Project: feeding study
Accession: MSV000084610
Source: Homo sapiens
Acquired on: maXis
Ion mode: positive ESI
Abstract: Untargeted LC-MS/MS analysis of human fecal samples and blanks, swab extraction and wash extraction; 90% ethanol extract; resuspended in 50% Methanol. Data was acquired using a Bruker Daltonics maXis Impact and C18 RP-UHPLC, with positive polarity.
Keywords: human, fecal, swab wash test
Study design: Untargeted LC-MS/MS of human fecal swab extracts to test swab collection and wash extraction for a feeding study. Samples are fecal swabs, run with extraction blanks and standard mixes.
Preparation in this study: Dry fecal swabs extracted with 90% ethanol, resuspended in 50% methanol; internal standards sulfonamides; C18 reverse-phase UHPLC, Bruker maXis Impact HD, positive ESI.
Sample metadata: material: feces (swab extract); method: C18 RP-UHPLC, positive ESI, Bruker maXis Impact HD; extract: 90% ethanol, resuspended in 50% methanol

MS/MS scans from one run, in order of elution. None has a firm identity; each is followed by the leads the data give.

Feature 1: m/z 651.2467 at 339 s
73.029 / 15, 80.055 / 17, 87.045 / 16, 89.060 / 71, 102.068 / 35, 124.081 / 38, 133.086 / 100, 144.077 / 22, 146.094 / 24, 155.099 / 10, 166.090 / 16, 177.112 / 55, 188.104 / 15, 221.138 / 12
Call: Fragments with one fitting formula: 144.077 C5H10N3O2+, 133.086 C6H13O3+, 87.045 C4H7O2+. Possible markers: 133.086 (polyethylene glycol unit). Formula: undetermined. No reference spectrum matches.

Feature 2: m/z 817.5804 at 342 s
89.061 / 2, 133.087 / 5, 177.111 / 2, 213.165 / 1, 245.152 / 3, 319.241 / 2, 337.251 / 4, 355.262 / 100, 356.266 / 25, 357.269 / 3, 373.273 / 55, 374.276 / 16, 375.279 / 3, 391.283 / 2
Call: Ion formula C48H81O10+; adduct and structure open.

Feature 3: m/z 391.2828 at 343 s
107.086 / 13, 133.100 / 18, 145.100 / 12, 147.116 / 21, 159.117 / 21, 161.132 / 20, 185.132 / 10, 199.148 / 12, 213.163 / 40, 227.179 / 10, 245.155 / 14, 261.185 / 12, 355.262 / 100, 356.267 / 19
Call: Ion C24H39O4+, likely [M+H]+ of C24H38O4; structure open.

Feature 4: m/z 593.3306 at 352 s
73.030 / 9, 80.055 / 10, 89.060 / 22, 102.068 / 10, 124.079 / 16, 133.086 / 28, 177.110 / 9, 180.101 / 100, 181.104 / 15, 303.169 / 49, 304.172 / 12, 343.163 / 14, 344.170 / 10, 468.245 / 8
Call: Tentatively Urobilinogen, CCC1=C(C)C(Cc2[nH]c(Cc3[nH]c(CC4NC(=O)C(C)=C4CC)c(C)c3CCC(=O)O)c(CCC(=O)O)c2C)NC1=O (C33H44N4O6, [M+H]+). Likely class: Tetrapyrroles and derivatives.
Chance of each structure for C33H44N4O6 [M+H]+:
Urobilinogen, CCC1=C(C)C(Cc2[nH]c(Cc3[nH]c(CC4NC(=O)C(C)=C4CC)c(C)c3CCC(=O)O)c(CCC(=O)O)c2C)NC1=O 0.58
CCC1=C(C)C(Cc2[nH]c(Cc3[nH]c(CC4NC(=O)C(CC)=C4C)c(C)c3CCC(=O)O)c(CCC(=O)O)c2C)NC1=O 0.08
something else 0.34
Annotated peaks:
180.101: C10H14NO2+

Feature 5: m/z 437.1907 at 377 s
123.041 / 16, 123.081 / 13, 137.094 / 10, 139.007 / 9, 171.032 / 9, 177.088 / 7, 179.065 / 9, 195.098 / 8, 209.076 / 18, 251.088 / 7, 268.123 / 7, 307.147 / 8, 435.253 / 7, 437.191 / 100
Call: Formula: undetermined. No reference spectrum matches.

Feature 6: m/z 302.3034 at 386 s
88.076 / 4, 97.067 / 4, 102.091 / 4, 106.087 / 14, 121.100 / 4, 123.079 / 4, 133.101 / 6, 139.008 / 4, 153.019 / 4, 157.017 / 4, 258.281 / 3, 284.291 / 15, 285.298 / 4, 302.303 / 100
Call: Fragments with one fitting formula: 102.091 C5H12NO+, 88.076 C4H10NO+. Formula: undetermined. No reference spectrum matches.

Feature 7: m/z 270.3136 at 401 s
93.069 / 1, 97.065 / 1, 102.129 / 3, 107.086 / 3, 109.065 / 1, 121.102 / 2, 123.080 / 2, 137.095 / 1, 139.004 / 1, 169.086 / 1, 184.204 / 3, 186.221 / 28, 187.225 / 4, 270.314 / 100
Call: Formula: undetermined. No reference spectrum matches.

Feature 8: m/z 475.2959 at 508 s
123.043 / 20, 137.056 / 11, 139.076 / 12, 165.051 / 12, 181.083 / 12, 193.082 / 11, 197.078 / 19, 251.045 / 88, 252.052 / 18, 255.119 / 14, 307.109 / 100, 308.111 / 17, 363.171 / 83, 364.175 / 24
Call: Ion C28H44O4P+, likely [M+H]+ of C28H43O4P; structure open.

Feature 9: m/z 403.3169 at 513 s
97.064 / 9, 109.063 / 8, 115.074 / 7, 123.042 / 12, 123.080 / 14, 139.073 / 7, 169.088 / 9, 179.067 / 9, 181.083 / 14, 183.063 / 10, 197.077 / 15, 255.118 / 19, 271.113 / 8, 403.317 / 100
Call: Formula: undetermined. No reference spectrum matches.

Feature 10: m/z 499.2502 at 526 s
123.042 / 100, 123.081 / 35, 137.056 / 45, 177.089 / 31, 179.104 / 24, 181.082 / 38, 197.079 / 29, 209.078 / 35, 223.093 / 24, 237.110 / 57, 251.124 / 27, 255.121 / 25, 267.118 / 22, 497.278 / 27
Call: Fragments with one fitting formula: 123.081 C8H11O+. Formula: undetermined. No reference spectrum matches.

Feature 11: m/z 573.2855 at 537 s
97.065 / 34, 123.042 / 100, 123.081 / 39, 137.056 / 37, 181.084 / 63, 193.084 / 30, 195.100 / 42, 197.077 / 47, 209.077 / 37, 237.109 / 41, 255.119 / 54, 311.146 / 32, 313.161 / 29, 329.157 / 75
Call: Fragments with one fitting formula: 123.081 C8H11O+. Formula: undetermined. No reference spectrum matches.

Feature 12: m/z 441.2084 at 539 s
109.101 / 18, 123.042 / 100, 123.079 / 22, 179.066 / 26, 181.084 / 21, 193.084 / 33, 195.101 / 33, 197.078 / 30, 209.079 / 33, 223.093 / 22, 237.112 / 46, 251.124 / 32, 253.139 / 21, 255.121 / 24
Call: Fragments with one fitting formula: 109.101 C8H13+. Formula: undetermined. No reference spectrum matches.

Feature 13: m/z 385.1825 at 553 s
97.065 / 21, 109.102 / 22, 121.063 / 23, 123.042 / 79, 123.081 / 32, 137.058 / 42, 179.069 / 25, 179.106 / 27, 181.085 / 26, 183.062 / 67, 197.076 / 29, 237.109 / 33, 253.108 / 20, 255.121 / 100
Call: Fragments with one fitting formula: 123.081 C8H11O+, 109.102 C8H13+, 97.065 C6H9O+. Formula: undetermined. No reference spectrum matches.

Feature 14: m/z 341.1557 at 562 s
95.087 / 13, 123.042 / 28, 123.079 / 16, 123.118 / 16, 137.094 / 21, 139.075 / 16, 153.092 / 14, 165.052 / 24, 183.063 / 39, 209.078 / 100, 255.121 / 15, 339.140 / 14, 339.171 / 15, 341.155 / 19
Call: Fragments with one fitting formula: 153.092 C9H13O2+. Formula: undetermined. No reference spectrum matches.

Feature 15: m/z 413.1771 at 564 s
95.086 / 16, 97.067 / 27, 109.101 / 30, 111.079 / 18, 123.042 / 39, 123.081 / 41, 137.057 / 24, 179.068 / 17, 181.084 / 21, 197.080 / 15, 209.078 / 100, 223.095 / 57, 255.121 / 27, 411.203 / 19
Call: Best ion formula, uncertain: C18H30NaO9+. A better scan would help confirm this.
Annotated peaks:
255.121: C11H20NaO5+
223.095: C10H16NaO4+
209.078: C9H14NaO4+
197.080: C8H14NaO4+
181.084: C8H14NaO3+
179.068: C8H12NaO3+
137.057: C6H10NaO2+
123.081: C8H11O+
123.042: C5H8NaO2+
111.079: C5H12NaO+
109.101: C8H13+
95.086: C7H11+
